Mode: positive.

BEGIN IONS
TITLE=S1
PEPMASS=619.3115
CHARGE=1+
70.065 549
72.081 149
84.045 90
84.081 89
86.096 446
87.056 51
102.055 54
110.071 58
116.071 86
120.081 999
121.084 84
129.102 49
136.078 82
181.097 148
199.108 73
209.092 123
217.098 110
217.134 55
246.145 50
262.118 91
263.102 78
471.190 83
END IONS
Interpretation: Fragments: 120.081 C8H10N+, 70.065 C4H8N+. Likely formula C29H42N6O9 ([M+H]+, ion C29H43N6O9+). Class: Polypeptides. Confidence 0.89. Elutes at 166 s.

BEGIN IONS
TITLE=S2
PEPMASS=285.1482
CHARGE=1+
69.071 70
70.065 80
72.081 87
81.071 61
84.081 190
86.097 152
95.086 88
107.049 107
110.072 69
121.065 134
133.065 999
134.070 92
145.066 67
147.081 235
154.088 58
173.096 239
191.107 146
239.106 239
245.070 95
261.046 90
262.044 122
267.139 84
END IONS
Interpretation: Precursor loses C2H6O to 239.106. Small ions: 95.086 C7H11+, 86.097 C5H12N+, 84.081 C5H10N+, 72.081 C4H10N+, 70.065 C4H8N+. No confident formula. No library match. Elutes at 170 s.

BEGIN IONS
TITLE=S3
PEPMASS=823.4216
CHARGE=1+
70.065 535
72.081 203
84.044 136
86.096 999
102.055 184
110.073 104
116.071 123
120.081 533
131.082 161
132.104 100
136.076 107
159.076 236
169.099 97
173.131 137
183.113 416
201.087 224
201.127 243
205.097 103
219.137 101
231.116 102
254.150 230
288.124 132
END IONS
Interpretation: Peaks explained: 201.127 C14H17O+, 183.113 C9H15N2O2+, 159.076 C6H11N2O3+, 120.081 C8H10N+, 86.096 C5H12N+, 70.065 C4H8N+. Tentative composition C37H59N8O13+. Confidence 0.78. Elutes at 170 s.

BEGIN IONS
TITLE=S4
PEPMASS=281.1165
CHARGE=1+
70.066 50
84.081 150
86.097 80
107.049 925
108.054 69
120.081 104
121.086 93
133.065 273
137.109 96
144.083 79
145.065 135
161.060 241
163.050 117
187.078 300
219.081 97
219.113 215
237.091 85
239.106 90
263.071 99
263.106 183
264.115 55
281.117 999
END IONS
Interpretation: Precursor loses H2O to 263.106. Small ions: 120.081 C8H10N+, 86.097 C5H12N+, 84.081 C5H10N+, 70.066 C4H8N+. Tentative formulas, best first: C10H21N2O5S+ (80% of fragment height). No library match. Elutes at 172 s.

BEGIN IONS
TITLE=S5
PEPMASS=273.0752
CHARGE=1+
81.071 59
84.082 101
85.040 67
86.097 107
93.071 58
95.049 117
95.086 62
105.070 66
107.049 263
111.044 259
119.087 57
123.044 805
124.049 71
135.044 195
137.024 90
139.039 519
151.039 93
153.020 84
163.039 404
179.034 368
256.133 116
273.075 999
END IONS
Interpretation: Small ions: 105.070 C8H9+, 86.097 C5H12N+, 85.040 C3H5N2O+, 84.082 C5H10N+, 81.071 C6H9+. Tentative formulas, best first: C10H14ClN4O3+ (96% of fragment height). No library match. Elutes at 172 s.

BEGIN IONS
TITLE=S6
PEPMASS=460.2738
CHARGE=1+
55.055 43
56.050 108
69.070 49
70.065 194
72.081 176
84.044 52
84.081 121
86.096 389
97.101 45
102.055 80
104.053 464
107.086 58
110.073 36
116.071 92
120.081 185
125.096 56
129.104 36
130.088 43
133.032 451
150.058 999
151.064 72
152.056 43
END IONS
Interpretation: Peaks explained: 150.058 C5H12NO2S+, 133.032 C5H9O2S+, 104.053 C4H10NS+, 86.096 C5H12N+. Tentative composition C23H42NO6S+. Class: Carboxylic acids and derivatives. Confidence 0.76. Elutes at 173 s.

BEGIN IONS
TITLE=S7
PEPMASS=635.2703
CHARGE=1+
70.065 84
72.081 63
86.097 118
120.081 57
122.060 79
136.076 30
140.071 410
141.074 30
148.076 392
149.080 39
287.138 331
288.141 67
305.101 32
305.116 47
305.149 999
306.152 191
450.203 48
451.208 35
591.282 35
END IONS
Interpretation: Small ions: 120.081 C8H10N+, 86.097 C5H12N+, 72.081 C4H10N+, 70.065 C4H8N+. No confident formula. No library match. Elutes at 176 s.

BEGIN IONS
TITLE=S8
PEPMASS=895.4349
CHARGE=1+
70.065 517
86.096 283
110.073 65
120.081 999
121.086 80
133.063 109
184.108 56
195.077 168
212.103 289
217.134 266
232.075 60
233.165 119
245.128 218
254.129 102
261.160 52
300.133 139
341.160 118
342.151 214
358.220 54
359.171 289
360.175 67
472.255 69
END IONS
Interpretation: Likely formula C42H58N10O12 ([M+H]+, ion C42H59N10O12+). Confidence 0.79. Elutes at 178 s.

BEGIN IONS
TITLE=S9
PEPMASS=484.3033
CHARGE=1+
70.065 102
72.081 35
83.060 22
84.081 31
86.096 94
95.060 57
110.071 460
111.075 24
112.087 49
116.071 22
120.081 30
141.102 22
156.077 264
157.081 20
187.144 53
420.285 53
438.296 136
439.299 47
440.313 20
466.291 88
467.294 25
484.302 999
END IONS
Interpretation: Precursor loses H2O to 466.291, CH2O2 to 438.296, CH2O2 + H2O to 420.285. Tentative composition C24H42N3O7+. This scan alone may not settle the call. Confidence 0.56. Elutes at 179 s.

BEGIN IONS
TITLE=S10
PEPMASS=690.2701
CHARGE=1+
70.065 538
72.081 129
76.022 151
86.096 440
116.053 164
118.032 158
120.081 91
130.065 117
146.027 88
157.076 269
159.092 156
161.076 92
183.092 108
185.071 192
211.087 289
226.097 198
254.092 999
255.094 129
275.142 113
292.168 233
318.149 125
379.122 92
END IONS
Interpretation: Small ions: 130.065 C9H8N+, 120.081 C8H10N+, 86.096 C5H12N+, 72.081 C4H10N+, 70.065 C4H8N+. No confident formula. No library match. Elutes at 180 s.

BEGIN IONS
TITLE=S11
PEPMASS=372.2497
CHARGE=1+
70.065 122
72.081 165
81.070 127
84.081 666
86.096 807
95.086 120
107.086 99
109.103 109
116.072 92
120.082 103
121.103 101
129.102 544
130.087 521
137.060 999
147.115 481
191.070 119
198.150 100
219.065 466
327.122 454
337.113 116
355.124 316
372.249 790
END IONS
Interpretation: Small ions: 86.096 C5H12N+, 84.081 C5H10N+, 81.070 C6H9+, 72.081 C4H10N+, 70.065 C4H8N+. No confident formula. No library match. Elutes at 182 s.

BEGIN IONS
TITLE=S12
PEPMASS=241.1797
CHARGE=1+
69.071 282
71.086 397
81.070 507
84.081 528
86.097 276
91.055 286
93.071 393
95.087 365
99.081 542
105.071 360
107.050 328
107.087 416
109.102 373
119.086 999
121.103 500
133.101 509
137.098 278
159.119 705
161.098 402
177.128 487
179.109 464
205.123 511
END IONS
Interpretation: Small ions: 109.102 C8H13+, 107.087 C8H11+, 93.071 C7H9+, 81.070 C6H9+, 71.086 C5H11+. No confident formula. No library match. Elutes at 183 s.

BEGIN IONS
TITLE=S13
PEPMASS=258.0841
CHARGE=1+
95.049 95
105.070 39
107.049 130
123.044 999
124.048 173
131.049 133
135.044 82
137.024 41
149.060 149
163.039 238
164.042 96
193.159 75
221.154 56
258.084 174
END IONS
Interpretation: No confident formula. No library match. Elutes at 195 s.

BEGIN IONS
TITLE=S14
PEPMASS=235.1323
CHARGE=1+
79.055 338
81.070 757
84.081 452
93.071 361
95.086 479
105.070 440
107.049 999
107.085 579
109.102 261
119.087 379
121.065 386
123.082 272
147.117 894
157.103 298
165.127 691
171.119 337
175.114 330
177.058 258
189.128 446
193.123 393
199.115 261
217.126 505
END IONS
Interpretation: Precursor loses C2H2O to 193.123, CH2O2 to 189.128. Small ions: 147.117 C11H15+, 105.070 C8H9+, 93.071 C7H9+, 84.081 C5H10N+, 81.070 C6H9+. No confident formula. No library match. Elutes at 197 s.

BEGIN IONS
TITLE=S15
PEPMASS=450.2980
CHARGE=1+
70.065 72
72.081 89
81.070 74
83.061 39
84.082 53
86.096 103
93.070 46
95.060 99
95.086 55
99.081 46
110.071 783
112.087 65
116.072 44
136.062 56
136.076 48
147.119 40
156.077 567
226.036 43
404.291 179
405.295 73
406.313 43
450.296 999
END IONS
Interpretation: Precursor loses CH2O2 to 404.291. Fragment formulas: 404.291 C23H38N3O3+, 156.077 C6H10N3O2+, 110.071 C5H8N3+. Tentative composition C24H40N3O5+. Confidence 0.58. Elutes at 201 s.

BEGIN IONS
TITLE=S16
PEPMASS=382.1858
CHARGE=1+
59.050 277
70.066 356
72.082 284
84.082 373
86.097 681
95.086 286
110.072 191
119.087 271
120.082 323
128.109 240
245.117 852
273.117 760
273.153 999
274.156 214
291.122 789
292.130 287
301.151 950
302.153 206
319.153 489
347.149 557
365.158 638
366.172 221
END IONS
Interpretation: Precursor loses NH3 to 365.158, H2O + NH3 to 347.149, C3H9NO2 to 291.122. Ion formula C19H28NO7+; adduct and structure open. Confidence 0.96. Elutes at 203 s.

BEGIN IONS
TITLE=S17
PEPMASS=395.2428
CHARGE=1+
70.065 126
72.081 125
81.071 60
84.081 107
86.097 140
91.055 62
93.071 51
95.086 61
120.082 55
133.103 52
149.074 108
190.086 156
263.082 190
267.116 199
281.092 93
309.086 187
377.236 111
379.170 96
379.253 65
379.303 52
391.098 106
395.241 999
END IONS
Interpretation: Small ions: 91.055 C7H7+, 86.097 C5H12N+, 84.081 C5H10N+, 72.081 C4H10N+, 70.065 C4H8N+. No confident formula. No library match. Elutes at 205 s.

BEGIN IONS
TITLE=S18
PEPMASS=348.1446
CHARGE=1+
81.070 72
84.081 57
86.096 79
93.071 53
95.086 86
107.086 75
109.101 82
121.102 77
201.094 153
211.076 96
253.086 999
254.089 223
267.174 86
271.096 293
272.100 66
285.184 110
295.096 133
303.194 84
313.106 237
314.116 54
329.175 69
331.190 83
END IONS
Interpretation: Precursor loses H2O + NH3 to 313.106. Likely formula C18H18O6 ([M+NH4]+, ion C18H22NO6+). Confidence 0.81. Elutes at 206 s.

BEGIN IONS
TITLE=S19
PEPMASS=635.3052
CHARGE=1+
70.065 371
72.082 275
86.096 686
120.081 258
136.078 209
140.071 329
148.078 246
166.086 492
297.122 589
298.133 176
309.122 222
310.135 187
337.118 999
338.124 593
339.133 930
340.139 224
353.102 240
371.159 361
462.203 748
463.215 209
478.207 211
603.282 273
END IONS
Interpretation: Precursor loses CH4O to 603.282. Likely formula C34H42N4O8 ([M+H]+, ion C34H43N4O8+). Class: Tetrapyrroles and derivatives. Confidence 0.90. Elutes at 208 s.
Structure candidates for C34H42N4O8 [M+H]+, most likely first: 12% CCC1=C(C)C(Cc2[nH]c(C3c4[nH]c(CC5NC(=O)C(C)=C5CCO)c(C)c4C(=O)C3C(=O)OC)c(CCC(=O)O)c2C)NC1=O (in silico); 88% something else

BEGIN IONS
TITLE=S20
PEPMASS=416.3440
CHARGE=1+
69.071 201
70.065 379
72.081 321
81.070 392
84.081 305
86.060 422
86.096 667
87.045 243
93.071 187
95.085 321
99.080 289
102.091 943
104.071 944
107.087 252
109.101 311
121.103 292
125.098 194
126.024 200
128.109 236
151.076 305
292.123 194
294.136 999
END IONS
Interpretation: Small ions: 104.071 C4H10NO2+, 86.096 C5H12N+, 86.060 C4H8NO+, 81.070 C6H9+, 70.065 C4H8N+. No confident formula. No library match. Elutes at 210 s.

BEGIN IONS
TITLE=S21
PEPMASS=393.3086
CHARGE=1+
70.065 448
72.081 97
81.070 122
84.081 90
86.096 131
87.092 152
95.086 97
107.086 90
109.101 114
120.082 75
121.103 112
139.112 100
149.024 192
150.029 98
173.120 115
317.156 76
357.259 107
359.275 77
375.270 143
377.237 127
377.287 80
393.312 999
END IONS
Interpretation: Small ions: 87.092 C4H11N2+, 86.096 C5H12N+, 81.070 C6H9+, 72.081 C4H10N+, 70.065 C4H8N+. No confident formula. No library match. Elutes at 216 s.

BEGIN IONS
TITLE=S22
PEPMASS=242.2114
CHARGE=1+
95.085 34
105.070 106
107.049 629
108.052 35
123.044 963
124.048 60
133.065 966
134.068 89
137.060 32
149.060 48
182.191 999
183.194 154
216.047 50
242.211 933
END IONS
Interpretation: Precursor loses C2H4O2 to 182.191. Likely formula C14H27NO2 ([M+H]+, ion C14H28NO2+). Elutes at 221 s.

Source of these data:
Sample origin: Mus musculus
Acquired on: Q-Exactive
Preparation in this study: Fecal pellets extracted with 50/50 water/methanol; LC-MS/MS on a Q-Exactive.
Medium: high-fat diet
Setting: In chamber
Material: feces
Latitude and longitude as deposited: 32.84 N, 117.26 W
Cage: 1
Dose: 8 weeks
Time: collection 1
Treatment: intermittent hypoxia (IHH)
Extract: 50/50 water/methanol
Genotype: LDLR knockout
Dataset: Mouse Fecal Metabolites
MassIVE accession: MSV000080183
